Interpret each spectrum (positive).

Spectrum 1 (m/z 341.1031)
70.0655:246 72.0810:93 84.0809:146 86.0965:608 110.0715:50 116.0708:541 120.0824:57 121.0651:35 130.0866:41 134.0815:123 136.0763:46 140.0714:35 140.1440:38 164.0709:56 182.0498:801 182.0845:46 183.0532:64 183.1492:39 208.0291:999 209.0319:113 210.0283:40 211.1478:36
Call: Fragments with one fitting formula: 134.0815 C5H12NO3+, 116.0708 C5H10NO2+, 86.0965 C5H12N+, 84.0809 C5H10N+, 72.0810 C4H10N+, 70.0655 C4H8N+. Possible markers: 86.0965 (leucine or isoleucine immonium), 70.0655 (proline immonium). Retention 2.5 min.

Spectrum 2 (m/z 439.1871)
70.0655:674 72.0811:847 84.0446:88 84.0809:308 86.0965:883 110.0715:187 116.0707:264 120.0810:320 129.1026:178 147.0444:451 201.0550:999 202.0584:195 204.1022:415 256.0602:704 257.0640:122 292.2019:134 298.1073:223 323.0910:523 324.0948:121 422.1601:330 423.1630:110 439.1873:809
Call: Mass differences fit NH3 to 422.1601. Fragments with one fitting formula: 120.0810 C8H10N+, 116.0707 C5H10NO2+, 86.0965 C5H12N+, 84.0809 C5H10N+, 84.0446 C4H6NO+, 72.0811 C4H10N+, 70.0655 C4H8N+. Possible markers: 120.0810 (phenylalanine immonium), 86.0965 (leucine or isoleucine immonium), 84.0809 (lysine or pipecolate immonium). Retention 2.5 min.

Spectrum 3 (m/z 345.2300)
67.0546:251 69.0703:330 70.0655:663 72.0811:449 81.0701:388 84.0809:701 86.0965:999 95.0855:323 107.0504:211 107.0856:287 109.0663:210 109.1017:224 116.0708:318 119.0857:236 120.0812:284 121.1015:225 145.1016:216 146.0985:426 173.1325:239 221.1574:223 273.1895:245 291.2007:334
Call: Fragments with one fitting formula: 173.1325 C13H17+, 145.1016 C11H13+, 120.0812 C8H10N+, 119.0857 C9H11+, 116.0708 C5H10NO2+, 109.1017 C8H13+, 107.0856 C8H11+, 107.0504 C7H7O+, 95.0855 C7H11+, 86.0965 C5H12N+, 84.0809 C5H10N+, 81.0701 C6H9+, 72.0811 C4H10N+, 70.0655 C4H8N+, 69.0703 C5H9+, 67.0546 C5H7+. Possible markers: 120.0812 (phenylalanine immonium), 86.0965 (leucine or isoleucine immonium), 84.0809 (lysine or pipecolate immonium). Retention 2.7 min.

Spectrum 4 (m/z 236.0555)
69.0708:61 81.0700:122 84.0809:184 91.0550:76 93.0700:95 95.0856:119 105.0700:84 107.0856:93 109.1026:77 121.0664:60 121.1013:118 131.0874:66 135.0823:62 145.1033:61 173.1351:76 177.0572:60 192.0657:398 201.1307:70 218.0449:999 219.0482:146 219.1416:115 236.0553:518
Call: Best ion formula, uncertain: C11H10NO5+. Confidence 0.69. Retention 2.7 min.
Peak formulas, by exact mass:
236.0553 = C11H10NO5+ precursor
218.0449 = C11H8NO4+
192.0657 = C10H10NO3+
105.0700 = C8H9+
91.0550 = C7H7+
Possible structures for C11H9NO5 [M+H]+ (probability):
4-[[(Z)-3-carboxyprop-2-enoyl]amino]benzoic acid, O=C(O)C=CC(=O)Nc1ccc(C(=O)O)cc1, p=0.18
not listed, p=0.82

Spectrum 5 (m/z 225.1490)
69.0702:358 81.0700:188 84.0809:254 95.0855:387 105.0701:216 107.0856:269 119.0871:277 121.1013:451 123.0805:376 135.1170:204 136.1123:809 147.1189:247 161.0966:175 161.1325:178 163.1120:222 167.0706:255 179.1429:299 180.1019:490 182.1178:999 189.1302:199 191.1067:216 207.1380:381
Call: Mass differences fit H2O to 207.1380, CH2O2 to 179.1429, CH2O2 + H2O to 161.1325. Fragments with one fitting formula: 161.1325 C12H17+, 135.1170 C10H15+, 107.0856 C8H11+, 105.0701 C8H9+, 95.0855 C7H11+, 81.0700 C6H9+, 69.0702 C5H9+. Retention 2.7 min.

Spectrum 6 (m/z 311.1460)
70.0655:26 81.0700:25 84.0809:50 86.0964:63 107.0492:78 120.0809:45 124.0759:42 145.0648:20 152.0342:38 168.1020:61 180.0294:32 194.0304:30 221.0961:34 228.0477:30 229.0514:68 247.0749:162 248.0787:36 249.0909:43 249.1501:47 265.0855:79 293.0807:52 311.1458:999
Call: Fragments with one fitting formula: 120.0809 C8H10N+, 86.0964 C5H12N+, 84.0809 C5H10N+, 81.0700 C6H9+, 70.0655 C4H8N+. Possible markers: 120.0809 (phenylalanine immonium), 86.0964 (leucine or isoleucine immonium), 84.0809 (lysine or pipecolate immonium). Retention 2.8 min.

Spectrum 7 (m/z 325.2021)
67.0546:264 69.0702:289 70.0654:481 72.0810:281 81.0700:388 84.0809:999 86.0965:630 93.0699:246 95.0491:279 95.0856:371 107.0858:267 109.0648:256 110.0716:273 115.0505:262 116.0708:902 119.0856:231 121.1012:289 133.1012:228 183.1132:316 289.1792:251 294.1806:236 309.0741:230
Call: Fragments with one fitting formula: 133.1012 C10H13+, 119.0856 C9H11+, 116.0708 C5H10NO2+, 107.0858 C8H11+, 95.0856 C7H11+, 93.0699 C7H9+, 86.0965 C5H12N+, 84.0809 C5H10N+, 81.0700 C6H9+, 72.0810 C4H10N+, 70.0654 C4H8N+, 69.0702 C5H9+, 67.0546 C5H7+. Possible markers: 86.0965 (leucine or isoleucine immonium), 84.0809 (lysine or pipecolate immonium), 70.0654 (proline immonium). Retention 2.8 min.

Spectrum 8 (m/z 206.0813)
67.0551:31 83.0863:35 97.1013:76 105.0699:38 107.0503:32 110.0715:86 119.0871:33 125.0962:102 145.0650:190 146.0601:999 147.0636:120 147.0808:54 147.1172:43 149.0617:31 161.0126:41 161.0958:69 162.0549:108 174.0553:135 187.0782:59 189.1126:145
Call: Best ion formula, uncertain: C11H12NO3+. This spectrum alone may not be enough to confirm it. Confidence 0.66. Retention 2.8 min.
Peak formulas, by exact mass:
174.0553 = C10H8NO2+
162.0549 = C9H8NO2+
147.0808 = C10H11O+
146.0601 = C9H8NO+
145.0650 = C10H9O+
Possible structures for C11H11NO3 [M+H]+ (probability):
Methyl oxindole-3-acetate, COC(=O)CC1C(=O)Nc2ccccc21, p=0.25
not listed, p=0.75

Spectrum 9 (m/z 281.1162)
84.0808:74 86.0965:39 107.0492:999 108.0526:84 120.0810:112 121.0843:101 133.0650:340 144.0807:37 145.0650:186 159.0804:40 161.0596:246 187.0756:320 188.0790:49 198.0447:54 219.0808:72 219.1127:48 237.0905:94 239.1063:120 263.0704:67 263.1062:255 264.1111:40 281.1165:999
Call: Mass differences fit H2O to 263.1062, C2H2O to 239.1063. Fragments with one fitting formula: 120.0810 C8H10N+, 84.0808 C5H10N+. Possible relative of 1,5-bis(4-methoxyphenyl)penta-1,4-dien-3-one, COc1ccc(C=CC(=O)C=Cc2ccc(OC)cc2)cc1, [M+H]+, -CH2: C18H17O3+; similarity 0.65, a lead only. Retention 2.8 min.

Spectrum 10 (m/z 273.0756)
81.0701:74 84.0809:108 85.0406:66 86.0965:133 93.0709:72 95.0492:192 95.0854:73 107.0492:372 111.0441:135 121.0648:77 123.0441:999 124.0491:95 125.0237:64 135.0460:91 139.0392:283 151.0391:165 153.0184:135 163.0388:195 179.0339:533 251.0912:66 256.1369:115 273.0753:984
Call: Fragments with one fitting formula: 93.0709 C7H9+, 86.0965 C5H12N+, 85.0406 C3H5N2O+, 84.0809 C5H10N+, 81.0701 C6H9+. Retention 2.9 min.

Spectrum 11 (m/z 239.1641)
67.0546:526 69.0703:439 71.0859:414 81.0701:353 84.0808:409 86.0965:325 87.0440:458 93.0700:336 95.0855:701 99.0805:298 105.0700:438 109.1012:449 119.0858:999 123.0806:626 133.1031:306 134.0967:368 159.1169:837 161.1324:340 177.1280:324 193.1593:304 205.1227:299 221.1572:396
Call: Mass differences fit CH2O2 to 193.1593. Fragments with one fitting formula: 161.1324 C12H17+, 119.0858 C9H11+, 109.1012 C8H13+, 105.0700 C8H9+, 95.0855 C7H11+, 93.0700 C7H9+, 87.0440 C4H7O2+, 86.0965 C5H12N+, 81.0701 C6H9+, 71.0859 C5H11+, 69.0703 C5H9+, 67.0546 C5H7+. Possible markers: 86.0965 (leucine or isoleucine immonium). Retention 2.9 min.

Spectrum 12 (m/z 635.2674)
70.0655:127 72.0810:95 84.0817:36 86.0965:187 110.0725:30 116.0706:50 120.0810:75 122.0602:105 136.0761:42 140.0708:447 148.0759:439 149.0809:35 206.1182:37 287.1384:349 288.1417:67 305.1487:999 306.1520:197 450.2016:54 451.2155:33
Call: Fragments with one fitting formula: 120.0810 C8H10N+, 86.0965 C5H12N+, 72.0810 C4H10N+, 70.0655 C4H8N+. Possible markers: 86.0965 (leucine or isoleucine immonium). Retention 2.9 min.

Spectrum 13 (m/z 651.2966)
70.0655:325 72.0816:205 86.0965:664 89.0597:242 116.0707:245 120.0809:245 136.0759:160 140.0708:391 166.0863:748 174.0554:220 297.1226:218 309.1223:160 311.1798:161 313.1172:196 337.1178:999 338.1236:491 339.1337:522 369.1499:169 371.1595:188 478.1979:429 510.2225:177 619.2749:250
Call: Ion C34H43N4O9+, likely [M+H]+ of C34H42N4O9; structure open. This scan alone may not settle the call. Confidence 0.77. Retention 2.9 min.
Peak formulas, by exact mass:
619.2749 = C33H39N4O8+
510.2225 = C27H32N3O7+
371.1595 = C20H23N2O5+
369.1499 = C25H21O3+
339.1337 = C19H19N2O4+
337.1178 = C19H17N2O4+
313.1172 = C17H17N2O4+
309.1223 = C18H17N2O3+
297.1226 = C17H17N2O3+
174.0554 = C10H8NO2+
166.0863 = C9H12NO2+
140.0708 = C7H10NO2+
136.0759 = C8H10NO+
120.0809 = C8H10N+
116.0707 = C5H10NO2+
86.0965 = C5H12N+
72.0816 = C4H10N+
70.0655 = C4H8N+

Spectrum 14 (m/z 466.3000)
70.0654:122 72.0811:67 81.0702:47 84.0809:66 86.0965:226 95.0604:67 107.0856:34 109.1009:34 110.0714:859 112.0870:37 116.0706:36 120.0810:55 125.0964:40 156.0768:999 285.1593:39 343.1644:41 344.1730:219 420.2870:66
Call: Fragments with one fitting formula: 120.0810 C8H10N+, 95.0604 C5H7N2+, 86.0965 C5H12N+, 84.0809 C5H10N+, 72.0811 C4H10N+, 70.0654 C4H8N+. Possible markers: 86.0965 (leucine or isoleucine immonium). Retention 3.0 min.

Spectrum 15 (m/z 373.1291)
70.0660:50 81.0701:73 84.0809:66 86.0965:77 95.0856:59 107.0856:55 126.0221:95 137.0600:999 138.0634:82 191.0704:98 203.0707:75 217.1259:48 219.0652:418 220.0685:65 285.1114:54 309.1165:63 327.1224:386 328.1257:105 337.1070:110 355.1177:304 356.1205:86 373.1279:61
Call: Ion C20H21O7+, likely [M+H]+ of C20H20O7; structure open. Confidence 0.81. Retention 3.1 min.
Peak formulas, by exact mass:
373.1279 = C20H21O7+ precursor
355.1177 = C20H19O6+
337.1070 = C20H17O5+
327.1224 = C19H19O5+
285.1114 = C17H17O4+
219.0652 = C12H11O4+
203.0707 = C12H11O3+
191.0704 = C11H11O3+
137.0600 = C8H9O2+
107.0856 = C8H11+
95.0856 = C7H11+
81.0701 = C6H9+

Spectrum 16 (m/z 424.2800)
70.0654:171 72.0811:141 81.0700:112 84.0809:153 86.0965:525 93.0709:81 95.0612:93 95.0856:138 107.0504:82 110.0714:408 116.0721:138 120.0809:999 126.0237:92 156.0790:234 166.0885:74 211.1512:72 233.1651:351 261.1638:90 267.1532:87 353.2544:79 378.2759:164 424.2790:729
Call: Mass differences fit CH2O2 to 378.2759. Candidate ion formulas, none certain: C22H38N3O5+, score 0.66. If right, neutral C22H37N3O5, [M+H]+. Under C22H38N3O5+: peaks explained: 378.2759 C21H36N3O3+, 261.1638 C20H21+, 233.1651 C14H21N2O+, 120.0809 C8H10N+, 110.0714 C5H8N3+, 107.0504 C7H7O+, 95.0856 C7H11+, 95.0612 C5H7N2+, 93.0709 C7H9+, 86.0965 C5H12N+, 84.0809 C5H10N+, 81.0700 C6H9+, 72.0811 C4H10N+, 70.0654 C4H8N+. Retention 3.2 min.

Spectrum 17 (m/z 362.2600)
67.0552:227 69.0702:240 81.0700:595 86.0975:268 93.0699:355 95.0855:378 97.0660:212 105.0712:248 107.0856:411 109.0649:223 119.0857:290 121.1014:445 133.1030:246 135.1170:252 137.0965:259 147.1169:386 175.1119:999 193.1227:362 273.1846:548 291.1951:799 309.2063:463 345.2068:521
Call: Fragments with one fitting formula: 147.1169 C11H15+, 135.1170 C10H15+, 119.0857 C9H11+, 107.0856 C8H11+, 105.0712 C8H9+, 97.0660 C6H9O+, 95.0855 C7H11+, 93.0699 C7H9+, 86.0975 C5H12N+, 81.0700 C6H9+, 69.0702 C5H9+, 67.0552 C5H7+. Possible markers: 86.0975 (leucine or isoleucine immonium). Retention 3.2 min.

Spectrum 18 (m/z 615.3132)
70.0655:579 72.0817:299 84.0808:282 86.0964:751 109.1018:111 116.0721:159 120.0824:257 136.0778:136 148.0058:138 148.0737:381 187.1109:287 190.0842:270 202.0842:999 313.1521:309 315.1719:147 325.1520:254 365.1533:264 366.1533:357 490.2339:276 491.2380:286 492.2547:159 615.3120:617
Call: Tentatively Urobilinogen, CCC1=C(C)C(Cc2[nH]c(Cc3[nH]c(CC4NC(=O)C(C)=C4CC)c(C)c3CCC(=O)O)c(CCC(=O)O)c2C)NC1=O (C33H44N4O6, [M+Na]+). Confidence 0.56. Retention 3.3 min.
Peak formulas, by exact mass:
615.3120 = C33H44N4NaO6+ precursor
492.2547 = C31H35NNaO3+
491.2380 = C28H36NaO6+
365.1533 = C24H22NaO2+
202.0842 = C10H13NNaO2+
190.0842 = C9H13NNaO2+
148.0737 = C7H11NNaO+
109.1018 = C8H13+
86.0964 = C5H12N+
84.0808 = C5H10N+
72.0817 = C4H10N+
70.0655 = C4H8N+
Possible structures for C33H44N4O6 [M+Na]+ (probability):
Urobilinogen, CCC1=C(C)C(Cc2[nH]c(Cc3[nH]c(CC4NC(=O)C(C)=C4CC)c(C)c3CCC(=O)O)c(CCC(=O)O)c2C)NC1=O, p=0.56
CCC1=C(C)C(Cc2[nH]c(Cc3[nH]c(CC4NC(=O)C(CC)=C4C)c(C)c3CCC(=O)O)c(CCC(=O)O)c2C)NC1=O, p=0.04
not listed, p=0.40

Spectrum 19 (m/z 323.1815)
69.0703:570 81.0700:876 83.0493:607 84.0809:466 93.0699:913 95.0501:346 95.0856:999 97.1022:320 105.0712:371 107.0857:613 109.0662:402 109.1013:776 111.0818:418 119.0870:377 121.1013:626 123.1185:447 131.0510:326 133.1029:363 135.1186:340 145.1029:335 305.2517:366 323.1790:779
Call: Fragments with one fitting formula: 111.0818 C7H11O+, 109.1013 C8H13+, 109.0662 C7H9O+, 107.0857 C8H11+, 105.0712 C8H9+, 97.1022 C7H13+, 95.0856 C7H11+, 95.0501 C6H7O+, 93.0699 C7H9+, 84.0809 C5H10N+, 81.0700 C6H9+, 69.0703 C5H9+. Possible markers: 84.0809 (lysine or pipecolate immonium). Retention 3.4 min.

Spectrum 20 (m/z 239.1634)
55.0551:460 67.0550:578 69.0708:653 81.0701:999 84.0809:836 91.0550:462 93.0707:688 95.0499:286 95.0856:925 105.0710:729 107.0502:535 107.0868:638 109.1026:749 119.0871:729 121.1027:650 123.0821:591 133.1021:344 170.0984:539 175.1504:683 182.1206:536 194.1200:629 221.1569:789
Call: Fragments with one fitting formula: 133.1021 C10H13+, 107.0502 C7H7O+, 105.0710 C8H9+, 95.0856 C7H11+, 95.0499 C6H7O+, 93.0707 C7H9+, 91.0550 C7H7+, 81.0701 C6H9+, 69.0708 C5H9+, 67.0550 C5H7+, 55.0551 C4H7+. Possible markers: 91.0550 (benzyl or tropylium). Retention 3.4 min.

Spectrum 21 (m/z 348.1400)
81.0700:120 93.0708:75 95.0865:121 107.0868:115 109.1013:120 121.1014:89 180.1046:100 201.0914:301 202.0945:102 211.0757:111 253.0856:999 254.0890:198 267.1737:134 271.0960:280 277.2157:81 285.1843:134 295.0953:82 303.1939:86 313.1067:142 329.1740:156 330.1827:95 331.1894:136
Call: Fragments with one fitting formula: 109.1013 C8H13+, 107.0868 C8H11+, 95.0865 C7H11+, 93.0708 C7H9+, 81.0700 C6H9+. Retention 3.4 min.

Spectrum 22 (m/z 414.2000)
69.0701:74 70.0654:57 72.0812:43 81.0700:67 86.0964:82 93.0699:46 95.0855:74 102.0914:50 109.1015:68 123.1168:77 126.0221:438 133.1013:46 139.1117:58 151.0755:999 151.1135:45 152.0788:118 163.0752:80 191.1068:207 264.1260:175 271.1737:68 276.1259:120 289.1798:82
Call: Fragments with one fitting formula: 123.1168 C9H15+, 109.1015 C8H13+, 95.0855 C7H11+, 86.0964 C5H12N+, 81.0700 C6H9+, 70.0654 C4H8N+, 69.0701 C5H9+. Retention 3.5 min.

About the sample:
Source: Mus musculus
MS platform: Q Exactive
Treatment: intermittent hypoxia and hypercapnia
Method: RPLC positive mode Q Exactive
Health: obstructive sleep apnea model
Medium: high-fat diet
Material: feces
Genotype: Ldlr knockout
Time: age 10 weeks
Study: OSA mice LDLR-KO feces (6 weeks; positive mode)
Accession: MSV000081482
